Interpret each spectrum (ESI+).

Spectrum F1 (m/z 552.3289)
184.073 | 100.0 C5H15NO4P+;
104.107 | 64.9 C5H14NO+;
86.096 | 19.9 C5H12N+;
125.000 | 6.8 C2H6O4P+;
60.081 | 5.1 C3H10N+
Annotation: Tentatively the lipid LPC 18:2;O2 (C26H50NO9P, [M+H]+). Confidence 0.91. RT 4.5 min.

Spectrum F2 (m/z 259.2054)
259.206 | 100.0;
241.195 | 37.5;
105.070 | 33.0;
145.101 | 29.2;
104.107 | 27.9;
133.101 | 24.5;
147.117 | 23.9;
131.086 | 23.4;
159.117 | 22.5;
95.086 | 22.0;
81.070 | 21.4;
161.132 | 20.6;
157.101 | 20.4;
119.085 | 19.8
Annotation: Neutral losses: H2O to 241.195. Fragments with one fitting formula: 161.132 C12H17+, 159.117 C12H15+, 157.101 C12H13+, 147.117 C11H15+, 145.101 C11H13+, 133.101 C10H13+, 131.086 C10H11+, 119.085 C9H11+, 105.070 C8H9+, 95.086 C7H11+, 81.070 C6H9+. Formula: undetermined. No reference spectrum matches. RT 4.7 min.

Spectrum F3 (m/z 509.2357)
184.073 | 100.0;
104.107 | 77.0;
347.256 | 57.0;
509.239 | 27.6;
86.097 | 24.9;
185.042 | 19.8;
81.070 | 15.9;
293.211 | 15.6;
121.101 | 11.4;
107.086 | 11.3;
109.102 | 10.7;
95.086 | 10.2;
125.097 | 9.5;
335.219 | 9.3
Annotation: Fragments with one fitting formula: 121.101 C9H13+, 109.102 C8H13+, 107.086 C8H11+, 104.107 C5H14NO+, 95.086 C7H11+, 86.097 C5H12N+, 81.070 C6H9+. Often a marker: 104.107 (choline); isomers are possible. Formula: undetermined. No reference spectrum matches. RT 4.8 min.

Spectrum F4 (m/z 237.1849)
95.086 | 100.0 C7H11+;
81.070 | 68.8 C6H9+;
109.101 | 51.1 C8H13+;
67.055 | 38.5 C5H7+;
205.086 | 38.4;
237.184 | 38.0 C15H25O2+ precursor;
121.101 | 37.5 C9H13+;
95.049 | 30.0 C6H7O+;
109.065 | 28.6 C7H9O+;
93.070 | 26.0 C7H9+;
107.085 | 25.0 C8H11+;
135.117 | 19.1 C10H15+;
209.117 | 15.6;
79.054 | 14.9 C6H7+
Annotation: Tentatively the lipid FA 15:3 (C15H24O2, [M+H]+). Confidence 0.51. RT 5.2 min.

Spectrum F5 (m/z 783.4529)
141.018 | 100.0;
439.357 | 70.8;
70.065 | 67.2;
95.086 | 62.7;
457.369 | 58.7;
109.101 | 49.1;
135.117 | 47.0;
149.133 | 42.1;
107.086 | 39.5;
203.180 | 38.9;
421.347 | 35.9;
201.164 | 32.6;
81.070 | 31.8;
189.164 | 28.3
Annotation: Fragments with one fitting formula: 149.133 C11H17+, 141.018 C6H5O4+, 135.117 C10H15+, 109.101 C8H13+, 107.086 C8H11+, 95.086 C7H11+, 81.070 C6H9+, 70.065 C4H8N+. Often a marker: 70.065 (proline immonium); isomers are possible. Formula: undetermined. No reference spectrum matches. RT 4.8 min.

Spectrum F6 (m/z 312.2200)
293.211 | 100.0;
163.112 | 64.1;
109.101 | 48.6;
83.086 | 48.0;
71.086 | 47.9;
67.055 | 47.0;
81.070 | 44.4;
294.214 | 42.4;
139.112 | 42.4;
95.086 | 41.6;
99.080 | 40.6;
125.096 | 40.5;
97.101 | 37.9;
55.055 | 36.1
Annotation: Fragments with one fitting formula: 109.101 C8H13+, 99.080 C6H11O+, 97.101 C7H13+, 95.086 C7H11+, 83.086 C6H11+, 81.070 C6H9+, 71.086 C5H11+, 67.055 C5H7+, 55.055 C4H7+. Formula: undetermined. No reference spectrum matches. RT 5.2 min.

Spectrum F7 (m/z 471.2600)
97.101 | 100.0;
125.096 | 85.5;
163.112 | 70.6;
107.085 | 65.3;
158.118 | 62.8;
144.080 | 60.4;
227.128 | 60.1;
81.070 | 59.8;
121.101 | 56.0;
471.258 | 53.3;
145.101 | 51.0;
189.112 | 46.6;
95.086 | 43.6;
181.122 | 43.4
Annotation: Fragments with one fitting formula: 163.112 C11H15O+, 158.118 C8H16NO2+, 145.101 C11H13+, 144.080 C10H10N+, 125.096 C8H13O+, 121.101 C9H13+, 107.085 C8H11+, 97.101 C7H13+, 95.086 C7H11+, 81.070 C6H9+. Formula candidates: C25H35N4O5+ 0.32. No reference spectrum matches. RT 4.5 min.

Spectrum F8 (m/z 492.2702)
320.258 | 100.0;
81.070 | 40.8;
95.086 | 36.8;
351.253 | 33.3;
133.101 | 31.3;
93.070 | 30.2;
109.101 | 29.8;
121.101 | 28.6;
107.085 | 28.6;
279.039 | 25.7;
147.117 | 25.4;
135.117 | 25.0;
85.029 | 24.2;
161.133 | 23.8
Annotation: Fragments with one fitting formula: 161.133 C12H17+, 147.117 C11H15+, 135.117 C10H15+, 133.101 C10H13+, 121.101 C9H13+, 109.101 C8H13+, 107.085 C8H11+, 95.086 C7H11+, 93.070 C7H9+, 85.029 C4H5O2+, 81.070 C6H9+. Formula candidates: C25H38N3O7+ 0.44. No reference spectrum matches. RT 5.0 min.

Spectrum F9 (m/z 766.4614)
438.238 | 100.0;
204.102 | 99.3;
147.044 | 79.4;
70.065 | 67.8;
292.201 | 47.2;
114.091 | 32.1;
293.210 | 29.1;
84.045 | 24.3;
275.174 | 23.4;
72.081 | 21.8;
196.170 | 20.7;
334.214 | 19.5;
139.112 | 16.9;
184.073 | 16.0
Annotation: Fragments with one fitting formula: 139.112 C9H15O+, 114.091 C6H12NO+, 84.045 C4H6NO+, 72.081 C4H10N+, 70.065 C4H8N+. Often a marker: 84.045 (glutamate or glutamine fragment), 70.065 (proline immonium); isomers are possible. Formula: undetermined. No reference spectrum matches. RT 4.6 min.

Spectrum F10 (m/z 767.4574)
141.018 | 100.0 C6H5O4+;
423.362 | 83.5 C30H47O+;
95.086 | 68.9 C7H11+;
109.101 | 64.8 C8H13+;
203.179 | 57.0 C15H23+;
441.373 | 53.0 C30H49O2+;
163.148 | 43.3 C12H19+;
121.101 | 41.4 C9H13+;
217.196 | 39.5 C16H25+;
135.117 | 39.3 C10H15+;
97.028 | 36.2 C5H5O2+;
161.132 | 35.9 C12H17+;
147.117 | 35.1 C11H15+;
229.195 | 33.4 C17H25+
Annotation: [M+H]+ of C41H66O13; probably Soyasaponin IV, CC1(C)CC(O)C2(C)CCC3(C)C(=CCC4C5(C)CCC(OC6OC(C(=O)O)C(O)C(O)C6OC6OCC(O)C(O)C6O)C(C)(CO)C5CCC43C)C2C1 or a near isomer. Class: Prenol lipids. Confidence 0.89. RT 5.1 min.
Possible structures for C41H66O13 [M+H]+ (probability): Soyasaponin IV, CC1(C)CC(O)C2(C)CCC3(C)C(=CCC4C5(C)CCC(OC6OC(C(=O)O)C(O)C(O)C6OC6OCC(O)C(O)C6O)C(C)(CO)C5CCC43C)C2C1: 18%; not listed: 82%

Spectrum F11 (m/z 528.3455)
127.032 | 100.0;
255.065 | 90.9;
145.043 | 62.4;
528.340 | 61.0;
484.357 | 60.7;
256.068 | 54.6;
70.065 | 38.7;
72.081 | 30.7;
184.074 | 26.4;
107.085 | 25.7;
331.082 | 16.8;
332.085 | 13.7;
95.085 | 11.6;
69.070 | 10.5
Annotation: Neutral losses: CO2 to 484.357. Fragments with one fitting formula: 107.085 C8H11+, 95.085 C7H11+, 72.081 C4H10N+, 70.065 C4H8N+, 69.070 C5H9+. Often a marker: 70.065 (proline immonium); isomers are possible. Formula: undetermined. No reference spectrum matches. RT 4.6 min.

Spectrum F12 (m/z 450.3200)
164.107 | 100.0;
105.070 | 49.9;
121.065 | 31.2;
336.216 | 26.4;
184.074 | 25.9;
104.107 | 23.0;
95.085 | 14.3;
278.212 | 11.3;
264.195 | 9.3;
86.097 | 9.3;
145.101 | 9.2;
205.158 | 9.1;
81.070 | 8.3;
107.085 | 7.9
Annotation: Formula candidates: C26H44NO5+ 0.72. Assuming C26H44NO5+: assigned ions: 336.216 C19H30NO4+, 278.212 C17H28NO2+, 264.195 C16H26NO2+, 205.158 C14H21O+, 164.107 C10H14NO+, 145.101 C11H13+, 121.065 C8H9O+, 107.085 C8H11+, 105.070 C8H9+, 104.107 C5H14NO+, 95.085 C7H11+, 86.097 C5H12N+, 81.070 C6H9+. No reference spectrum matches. RT 4.7 min.

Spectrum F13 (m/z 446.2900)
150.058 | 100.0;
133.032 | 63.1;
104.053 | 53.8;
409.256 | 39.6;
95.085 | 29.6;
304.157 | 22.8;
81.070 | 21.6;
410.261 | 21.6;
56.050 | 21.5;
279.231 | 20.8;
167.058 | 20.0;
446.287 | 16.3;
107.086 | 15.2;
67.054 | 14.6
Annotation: Fragments with one fitting formula: 107.086 C8H11+, 95.085 C7H11+, 81.070 C6H9+, 67.054 C5H7+, 56.050 C3H6N+. Formula: undetermined. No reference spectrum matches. RT 5.0 min.

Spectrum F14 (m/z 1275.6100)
109.028 | 100.0 C6H5O2+;
169.050 | 34.7;
127.039 | 27.5 C6H7O3+;
70.065 | 18.3 C4H8N+;
97.029 | 10.1 C5H5O2+;
84.044 | 8.7 C4H6NO+;
141.018 | 8.1 C6H5O4+;
139.039 | 7.3 C7H7O3+;
85.028 | 6.7 C4H5O2+;
226.118 | 5.4 C10H16N3O3+;
115.087 | 4.7 C5H11N2O+;
101.071 | 4.7 C4H9N2O+;
331.101 | 4.4;
81.034 | 4.3 C5H5O+
Annotation: Tentative composition C66H92N8NaO12S2+. This ion alone may not settle the call. Confidence 0.70. RT 4.7 min.

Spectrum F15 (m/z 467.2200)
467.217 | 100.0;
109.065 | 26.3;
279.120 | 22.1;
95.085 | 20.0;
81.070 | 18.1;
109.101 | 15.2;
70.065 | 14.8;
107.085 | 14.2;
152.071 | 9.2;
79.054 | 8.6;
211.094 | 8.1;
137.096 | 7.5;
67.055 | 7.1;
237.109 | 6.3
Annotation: Fragments with one fitting formula: 152.071 C8H10NO2+, 109.101 C8H13+, 109.065 C7H9O+, 107.085 C8H11+, 95.085 C7H11+, 81.070 C6H9+, 79.054 C6H7+, 70.065 C4H8N+, 67.055 C5H7+. Often a marker: 70.065 (proline immonium); isomers are possible. Formula: undetermined. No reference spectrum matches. RT 4.7 min.

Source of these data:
Source given for the study: C57BL/6N
MS platform: Q Exactive
Run details: time: surgery; method: C18 reverse phase, positive mode, Q Exactive; material: control food; extract: methanol-water (1:1); latitude and longitude as deposited: 42.06 N, 87.67 W
Study: ONR Primary - Stool
